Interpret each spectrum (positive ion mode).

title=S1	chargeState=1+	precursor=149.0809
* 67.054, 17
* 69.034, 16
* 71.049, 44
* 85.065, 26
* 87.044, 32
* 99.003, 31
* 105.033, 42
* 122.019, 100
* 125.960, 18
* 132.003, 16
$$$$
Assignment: C6H13O4+; most likely C6H12O4 as [M+H]+. No structure assigned. RT 3.1 min.

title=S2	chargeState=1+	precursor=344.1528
* 85.029, 10 C4H5O2+
* 89.060, 11 C4H9O2+
* 135.080, 9 C9H11O+
* 177.127, 47 C12H17O+
* 191.143, 12 C13H19O+
* 193.159, 100 C13H21O+
* 202.108, 10 C9H16NO4+
* 219.138, 58 C14H19O2+
* 302.143, 12 C14H24NO4S+ (loss of C2H2O)
* 344.152, 44 C16H26NO5S+ (precursor)
$$$$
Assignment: Best ion formula, uncertain: C16H26NO5S+. RT 3.3 min.

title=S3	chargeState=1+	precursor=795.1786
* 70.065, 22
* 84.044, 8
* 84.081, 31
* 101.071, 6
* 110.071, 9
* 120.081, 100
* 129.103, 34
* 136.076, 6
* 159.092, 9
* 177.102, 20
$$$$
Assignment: Small ions: 159.092 C10H11N2+, 136.076 C8H10NO+, 129.103 C6H13N2O+, 120.081 C8H10N+, 110.071 C5H8N3+, 101.071 C4H9N2O+, 84.081 C5H10N+, 84.044 C4H6NO+, 70.065 C4H8N+. Commonly read as 120.081 (phenylalanine immonium), 84.081 (lysine or pipecolate immonium), 70.065 (proline immonium), though other structures fit. No formula scored well. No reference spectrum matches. RT 4.0 min.
